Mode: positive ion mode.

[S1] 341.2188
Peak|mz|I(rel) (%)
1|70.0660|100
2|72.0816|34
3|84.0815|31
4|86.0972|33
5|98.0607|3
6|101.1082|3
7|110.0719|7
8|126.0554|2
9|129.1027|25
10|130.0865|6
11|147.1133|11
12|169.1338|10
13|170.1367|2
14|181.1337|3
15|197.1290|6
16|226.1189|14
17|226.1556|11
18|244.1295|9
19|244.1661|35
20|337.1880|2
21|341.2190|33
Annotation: [M+H]+ of C16H28N4O4; a weak lead is prolylprolyllysine, NCCCCC(NC(=O)C1CCCN1C(=O)C1CCCN1)C(=O)O or something close to it. (p = 0.67). Retention time: 5.0 min.
Chance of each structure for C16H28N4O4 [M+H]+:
  prolylprolyllysine, NCCCCC(NC(=O)C1CCCN1C(=O)C1CCCN1)C(=O)O (67%)
  other (33%)
Annotated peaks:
  70.0660 C4H8N+
  72.0816 C4H10N+
  84.0815 C5H10N+
  86.0972 C5H12N+
  110.0719 C5H8N3+
  129.1027 C6H13N2O+
  130.0865 C6H12NO2+
  147.1133 C6H15N2O2+
  169.1338 C9H17N2O+
  197.1290 C10H17N2O2+
  226.1189 C10H16N3O3+
  226.1556 C11H20N3O2+
  244.1295 C10H18N3O4+ (C6H11N lost)
  244.1661 C11H22N3O3+ (C5H7NO lost)
  341.2190 precursor

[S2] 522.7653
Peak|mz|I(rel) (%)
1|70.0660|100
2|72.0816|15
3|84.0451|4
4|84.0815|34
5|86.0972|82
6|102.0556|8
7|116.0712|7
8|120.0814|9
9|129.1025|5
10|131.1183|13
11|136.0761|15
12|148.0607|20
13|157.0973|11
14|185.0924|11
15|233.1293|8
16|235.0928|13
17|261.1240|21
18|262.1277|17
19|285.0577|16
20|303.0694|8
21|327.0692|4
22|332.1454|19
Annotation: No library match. Formula: undetermined. By mass alone: 157.0973 C7H13N2O2+, 148.0607 C5H10NO4+, 136.0761 C8H10NO+, 131.1183 C6H15N2O+, 120.0814 C8H10N+, 116.0712 C5H10NO2+, 102.0556 C4H8NO2+, 86.0972 C5H12N+, 84.0815 C5H10N+. Often a marker: 86.0972 (leucine or isoleucine immonium), 84.0815 (lysine or pipecolate immonium); isomers are possible. Retention time: 5.0 min.

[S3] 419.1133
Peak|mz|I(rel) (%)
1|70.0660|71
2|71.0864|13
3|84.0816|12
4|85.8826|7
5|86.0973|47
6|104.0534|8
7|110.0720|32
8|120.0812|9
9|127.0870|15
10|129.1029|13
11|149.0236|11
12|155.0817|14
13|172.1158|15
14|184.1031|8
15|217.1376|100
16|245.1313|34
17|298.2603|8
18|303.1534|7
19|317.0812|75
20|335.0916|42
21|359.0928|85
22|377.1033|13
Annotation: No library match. Ranked ion formulas (unconfirmed): C16H23N2O9S+ 0.19. Precursor loses C2H2O to 377.1033, C2H4O2 to 359.0928. By mass alone: 155.0817 C7H11N2O2+, 149.0236 C8H5O3+, 129.1029 C6H13N2O+, 127.0870 C6H11N2O+, 120.0812 C8H10N+, 110.0720 C5H8N3+, 84.0816 C5H10N+. Often a marker: 110.0720 (histidine immonium); isomers are possible. Retention time: 5.0 min.

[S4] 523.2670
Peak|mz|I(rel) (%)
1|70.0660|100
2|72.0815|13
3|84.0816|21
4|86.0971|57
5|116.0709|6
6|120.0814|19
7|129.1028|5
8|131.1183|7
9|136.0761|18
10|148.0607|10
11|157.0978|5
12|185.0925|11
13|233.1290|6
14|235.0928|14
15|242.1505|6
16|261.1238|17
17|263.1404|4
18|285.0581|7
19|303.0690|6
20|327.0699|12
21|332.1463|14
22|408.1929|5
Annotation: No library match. Formula: undetermined. By mass alone: 136.0761 C8H10NO+, 131.1183 C6H15N2O+, 120.0814 C8H10N+, 116.0709 C5H10NO2+, 86.0971 C5H12N+, 84.0816 C5H10N+, 72.0815 C4H10N+. Often a marker: 136.0761 (tyrosine immonium), 120.0814 (phenylalanine immonium), 86.0971 (leucine or isoleucine immonium); isomers are possible. Retention time: 5.1 min.

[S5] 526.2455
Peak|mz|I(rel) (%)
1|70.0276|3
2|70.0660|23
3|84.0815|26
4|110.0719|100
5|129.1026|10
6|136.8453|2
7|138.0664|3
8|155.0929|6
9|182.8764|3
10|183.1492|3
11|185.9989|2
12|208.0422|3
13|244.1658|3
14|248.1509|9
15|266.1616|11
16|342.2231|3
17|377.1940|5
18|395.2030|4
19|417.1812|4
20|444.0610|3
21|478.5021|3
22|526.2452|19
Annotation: Tentative composition C22H36N7O6S+. (p = 0.75). Retention time: 5.1 min.
Annotated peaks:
  70.0660 C4H8N+
  84.0815 C5H10N+
  110.0719 C5H8N3+
  129.1026 C6H13N2O+
  155.0929 C6H11N4O+
  377.1940 C17H25N6O4+
  395.2030 C21H27N6S+
  417.1812 C17H29N4O6S+
  526.2452 precursor

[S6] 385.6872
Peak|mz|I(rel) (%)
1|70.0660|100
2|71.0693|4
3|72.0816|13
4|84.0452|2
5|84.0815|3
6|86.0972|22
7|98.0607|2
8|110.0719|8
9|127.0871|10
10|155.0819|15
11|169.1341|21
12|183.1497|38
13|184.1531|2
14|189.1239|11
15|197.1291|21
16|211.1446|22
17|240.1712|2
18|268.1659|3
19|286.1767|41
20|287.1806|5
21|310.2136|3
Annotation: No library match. Formula: undetermined. By mass alone: 169.1341 C9H17N2O+, 155.0819 C7H11N2O2+, 127.0871 C6H11N2O+, 110.0719 C5H8N3+, 86.0972 C5H12N+. Often a marker: 86.0972 (leucine or isoleucine immonium); isomers are possible. Retention time: 5.1 min.

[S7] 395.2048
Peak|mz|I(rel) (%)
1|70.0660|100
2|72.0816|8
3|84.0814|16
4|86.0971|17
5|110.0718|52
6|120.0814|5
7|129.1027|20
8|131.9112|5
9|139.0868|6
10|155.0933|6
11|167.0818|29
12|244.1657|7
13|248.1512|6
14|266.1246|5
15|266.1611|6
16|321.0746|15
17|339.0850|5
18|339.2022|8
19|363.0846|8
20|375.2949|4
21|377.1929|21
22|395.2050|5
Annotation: Tentative composition C17H27N6O5+. (p = 0.51). Retention time: 5.1 min.
Annotated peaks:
  70.0660 C4H8N+
  72.0816 C4H10N+
  84.0814 C5H10N+
  86.0971 C5H12N+
  110.0718 C5H8N3+
  120.0814 C8H10N+
  129.1027 C6H13N2O+
  139.0868 C7H11N2O+
  155.0933 C6H11N4O+
  167.0818 C8H11N2O2+
  244.1657 C11H22N3O3+
  248.1512 C12H18N5O+
  395.2050 precursor

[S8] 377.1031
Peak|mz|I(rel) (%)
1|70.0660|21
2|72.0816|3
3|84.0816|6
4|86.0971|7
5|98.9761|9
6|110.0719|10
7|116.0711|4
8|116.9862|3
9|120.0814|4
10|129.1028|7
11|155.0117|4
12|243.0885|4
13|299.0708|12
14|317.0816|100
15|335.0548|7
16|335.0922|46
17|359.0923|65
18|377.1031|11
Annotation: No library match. Formula: undetermined. Precursor loses H2O to 359.0923, C2H2O to 335.0922, C2H4O2 to 317.0816. By mass alone: 129.1028 C6H13N2O+, 110.0719 C5H8N3+, 86.0971 C5H12N+. Retention time: 5.1 min.

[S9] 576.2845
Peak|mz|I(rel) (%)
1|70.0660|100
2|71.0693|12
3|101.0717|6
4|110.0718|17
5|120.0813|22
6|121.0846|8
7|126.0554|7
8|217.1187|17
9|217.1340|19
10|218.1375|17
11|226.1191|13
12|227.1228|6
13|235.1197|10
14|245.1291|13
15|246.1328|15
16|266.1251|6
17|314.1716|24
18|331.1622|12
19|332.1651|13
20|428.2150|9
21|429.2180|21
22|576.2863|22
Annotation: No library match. Formula: undetermined. By mass alone: 126.0554 C6H8NO2+, 120.0813 C8H10N+, 110.0718 C5H8N3+, 101.0717 C4H9N2O+. Often a marker: 120.0813 (phenylalanine immonium), 110.0718 (histidine immonium); isomers are possible. Retention time: 5.1 min.

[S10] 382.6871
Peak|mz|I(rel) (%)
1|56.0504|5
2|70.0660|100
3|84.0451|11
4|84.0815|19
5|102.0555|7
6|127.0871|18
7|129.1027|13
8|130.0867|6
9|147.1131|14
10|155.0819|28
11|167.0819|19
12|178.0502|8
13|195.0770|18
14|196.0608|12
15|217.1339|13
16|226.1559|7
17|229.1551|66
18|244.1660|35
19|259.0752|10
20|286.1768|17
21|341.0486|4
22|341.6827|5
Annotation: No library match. Formula: undetermined. By mass alone: 167.0819 C8H11N2O2+, 155.0819 C7H11N2O2+, 147.1131 C6H15N2O2+, 130.0867 C6H12NO2+, 129.1027 C6H13N2O+, 127.0871 C6H11N2O+, 102.0555 C4H8NO2+, 84.0815 C5H10N+, 84.0451 C4H6NO+. Often a marker: 84.0815 (lysine or pipecolate immonium); isomers are possible. Retention time: 5.1 min.

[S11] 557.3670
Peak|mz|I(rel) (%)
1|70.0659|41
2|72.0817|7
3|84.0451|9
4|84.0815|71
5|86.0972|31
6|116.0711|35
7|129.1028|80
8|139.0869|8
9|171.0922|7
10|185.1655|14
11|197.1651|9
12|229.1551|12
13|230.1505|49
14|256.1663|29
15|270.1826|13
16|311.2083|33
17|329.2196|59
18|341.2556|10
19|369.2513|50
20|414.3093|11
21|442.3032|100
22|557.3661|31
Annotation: [M+H]+ of C26H48N6O7; a weak lead is CCC(C)C(NC(=O)C(NC(=O)C(CCCCN)NC(=O)C(N)C(C)O)C(C)C)C(=O)N1CCCC1C(=O)O or something close to it. (p = 0.51). Retention time: 5.2 min.
Chance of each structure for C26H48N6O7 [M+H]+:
  CCC(C)C(NC(=O)C(NC(=O)C(CCCCN)NC(=O)C(N)C(C)O)C(C)C)C(=O)N1CCCC1C(=O)O (14%)
  other (86%)
Annotated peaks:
  70.0659 C4H8N+
  72.0817 C4H10N+
  84.0451 C4H6NO+
  84.0815 C5H10N+
  86.0972 C5H12N+
  116.0711 C5H10NO2+
  129.1028 C6H13N2O+
  139.0869 C7H11N2O+
  171.0922 C11H11N2+
  185.1655 C10H21N2O+
  197.1651 C11H21N2O+
  229.1551 C11H21N2O3+
  230.1505 C10H20N3O3+
  256.1663 C12H22N3O3+
  270.1826 C13H24N3O3+
  329.2196 C15H29N4O4+
  341.2556 C17H33N4O3+
  369.2513 C18H33N4O4+
  414.3093 C20H40N5O4+
  442.3032 C21H40N5O5+
  557.3661 precursor

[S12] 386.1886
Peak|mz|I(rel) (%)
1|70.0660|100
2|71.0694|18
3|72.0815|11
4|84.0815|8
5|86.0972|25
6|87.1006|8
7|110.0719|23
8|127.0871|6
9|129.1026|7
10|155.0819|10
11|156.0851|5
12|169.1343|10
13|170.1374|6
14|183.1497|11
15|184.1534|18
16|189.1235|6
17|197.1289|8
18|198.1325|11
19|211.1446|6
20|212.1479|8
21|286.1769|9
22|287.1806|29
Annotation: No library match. Formula: undetermined. By mass alone: 169.1343 C9H17N2O+, 155.0819 C7H11N2O2+, 129.1026 C6H13N2O+, 127.0871 C6H11N2O+, 110.0719 C5H8N3+, 86.0972 C5H12N+, 84.0815 C5H10N+, 72.0815 C4H10N+. Often a marker: 110.0719 (histidine immonium), 86.0972 (leucine or isoleucine immonium); isomers are possible. Retention time: 5.2 min.

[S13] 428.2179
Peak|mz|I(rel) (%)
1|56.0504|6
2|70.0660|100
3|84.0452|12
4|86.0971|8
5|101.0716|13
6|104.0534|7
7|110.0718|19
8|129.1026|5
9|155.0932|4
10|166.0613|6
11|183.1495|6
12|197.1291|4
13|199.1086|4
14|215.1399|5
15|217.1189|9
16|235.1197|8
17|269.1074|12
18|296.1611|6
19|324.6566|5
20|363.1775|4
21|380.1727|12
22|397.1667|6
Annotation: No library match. Formula: undetermined. By mass alone: 166.0613 C7H8N3O2+, 110.0718 C5H8N3+, 101.0716 C4H9N2O+, 86.0971 C5H12N+. Often a marker: 110.0718 (histidine immonium); isomers are possible. Retention time: 5.2 min.

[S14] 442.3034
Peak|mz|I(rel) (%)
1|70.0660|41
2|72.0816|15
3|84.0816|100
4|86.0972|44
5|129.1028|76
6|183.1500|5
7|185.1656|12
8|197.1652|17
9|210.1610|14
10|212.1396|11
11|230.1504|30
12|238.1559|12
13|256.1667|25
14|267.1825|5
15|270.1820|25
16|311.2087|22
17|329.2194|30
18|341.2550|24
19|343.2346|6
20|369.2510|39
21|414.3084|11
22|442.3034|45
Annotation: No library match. Ranked ion formulas (unconfirmed): C21H40N5O5+ 0.32. Precursor loses CO to 414.3084. By mass alone: 129.1028 C6H13N2O+, 86.0972 C5H12N+, 84.0816 C5H10N+. Often a marker: 86.0972 (leucine or isoleucine immonium), 84.0816 (lysine or pipecolate immonium); isomers are possible. Retention time: 5.2 min.

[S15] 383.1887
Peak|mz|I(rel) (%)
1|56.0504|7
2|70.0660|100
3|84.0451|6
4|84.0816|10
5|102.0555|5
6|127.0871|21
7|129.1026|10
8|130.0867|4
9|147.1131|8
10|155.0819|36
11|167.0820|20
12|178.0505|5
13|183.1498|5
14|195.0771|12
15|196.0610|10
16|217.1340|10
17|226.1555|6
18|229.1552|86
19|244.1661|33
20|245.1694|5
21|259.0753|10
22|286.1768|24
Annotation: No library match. Formula: undetermined. By mass alone: 167.0820 C8H11N2O2+, 155.0819 C7H11N2O2+, 147.1131 C6H15N2O2+, 129.1026 C6H13N2O+, 127.0871 C6H11N2O+, 102.0555 C4H8NO2+, 84.0816 C5H10N+, 84.0451 C4H6NO+. Retention time: 5.2 min.

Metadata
Source: Yokenella regensburgei
Mass spectrometer: Q Exactive
Preparation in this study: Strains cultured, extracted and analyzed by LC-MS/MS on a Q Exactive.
Strain: BAC068
Title: Tiny Earth JGI strains Batch 1
Accession: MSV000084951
